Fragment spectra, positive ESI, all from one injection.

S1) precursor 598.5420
(55.0548, 4)[C4H7+]  (57.0704, 18)[C4H9+]  (67.0546, 7)[C5H7+]  (69.0703, 16)[C5H9+]  (71.0858, 16)[C5H11+]  (81.0700, 20)[C6H9+]  (83.0857, 14)[C6H11+]  (95.0855, 13)[C7H11+]  (97.1014, 19)[C7H13+]  (107.0857, 8)[C8H11+]  (109.1014, 12)[C8H13+]  (111.1170, 10)[C8H15+]  (121.1015, 6)[C9H13+]  (123.1169, 8)[C9H15+]  (125.1327, 6)[C9H17+]  (135.1173, 5)[C10H15+]  (137.1328, 5)[C10H17+]  (141.1277, 20)[C9H17O+]  (149.1330, 7)[C11H17+]  (151.1486, 5)[C11H19+]  (161.1325, 5)[C12H17+]  (181.1583, 5)[C12H21O+]  (193.1597, 5)[C13H21O+]  (245.2264, 16)[C18H29+]  (246.2298, 4)  (253.2535, 5)[C17H33O+]  (263.2368, 19)[C18H31O+]  (281.2478, 11)[C18H33O2+]  (299.2580, 100)[C18H35O3+]  (300.2618, 18)  (463.3726, 4).
Annotation: Likely formula C36H68O5 ([M+NH4]+, ion C36H72NO5+). Estimated probability 0.86. RT = 7.5 min

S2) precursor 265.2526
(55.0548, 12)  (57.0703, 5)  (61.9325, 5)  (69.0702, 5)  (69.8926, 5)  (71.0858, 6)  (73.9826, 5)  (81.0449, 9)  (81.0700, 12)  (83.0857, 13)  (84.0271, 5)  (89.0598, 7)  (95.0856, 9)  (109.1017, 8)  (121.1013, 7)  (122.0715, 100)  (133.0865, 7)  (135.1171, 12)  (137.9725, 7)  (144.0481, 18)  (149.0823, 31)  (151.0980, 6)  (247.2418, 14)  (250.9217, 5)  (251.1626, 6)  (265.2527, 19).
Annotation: Ion formula probably C18H33O+. RT = 9.6 min

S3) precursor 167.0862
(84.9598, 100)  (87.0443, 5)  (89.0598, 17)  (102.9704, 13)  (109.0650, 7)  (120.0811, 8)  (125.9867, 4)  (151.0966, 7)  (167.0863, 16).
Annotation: By mass alone: 89.0598 C4H9O2+. RT = 9.0 min

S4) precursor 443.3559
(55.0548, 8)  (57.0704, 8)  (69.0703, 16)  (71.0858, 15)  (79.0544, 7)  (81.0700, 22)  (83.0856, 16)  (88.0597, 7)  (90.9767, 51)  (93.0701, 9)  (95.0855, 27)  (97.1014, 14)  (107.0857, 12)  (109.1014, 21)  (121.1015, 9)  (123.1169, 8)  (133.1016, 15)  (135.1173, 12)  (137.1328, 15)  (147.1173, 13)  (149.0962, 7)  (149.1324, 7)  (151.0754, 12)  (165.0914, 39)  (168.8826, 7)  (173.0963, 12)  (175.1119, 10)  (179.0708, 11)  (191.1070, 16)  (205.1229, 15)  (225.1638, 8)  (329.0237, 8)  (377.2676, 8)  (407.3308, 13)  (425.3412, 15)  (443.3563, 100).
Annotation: By mass alone: 165.0914 C10H13O2+, 149.1324 C11H17+, 149.0962 C10H13O+, 147.1173 C11H15+, 137.1328 C10H17+, 135.1173 C10H15+, 133.1016 C10H13+, 123.1169 C9H15+, 121.1015 C9H13+, 109.1014 C8H13+, 107.0857 C8H11+, 97.1014 C7H13+, 95.0855 C7H11+, 93.0701 C7H9+, 83.0856 C6H11+, 81.0700 C6H9+, 79.0544 C6H7+, 71.0858 C5H11+, 69.0703 C5H9+, 57.0704 C4H9+, 55.0548 C4H7+. RT = 6.5 min

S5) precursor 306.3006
(57.0703, 21)[C4H9+]  (71.0859, 25)[C5H11+]  (81.0701, 5)[C6H9+]  (85.1013, 16)[C6H13+]  (89.0598, 66)  (90.9767, 32)  (95.0856, 5)[C7H11+]  (107.0705, 100)[C4H11O3+].
Annotation: [M+NH4]+ of C17H36O3; a weak lead is 2-(2-tridecoxyethoxy)ethanol, CCCCCCCCCCCCCOCCOCCO or something close to it. Estimated probability 0.64. RT = 6.3 min.
Structure candidates for C17H36O3 [M+NH4]+, most likely first: 2-(2-tridecoxyethoxy)ethanol, CCCCCCCCCCCCCOCCOCCO (0.64) | none of these (0.36)

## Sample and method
Species: Homo sapiens
Mass spectrometer: Q Exactive
Study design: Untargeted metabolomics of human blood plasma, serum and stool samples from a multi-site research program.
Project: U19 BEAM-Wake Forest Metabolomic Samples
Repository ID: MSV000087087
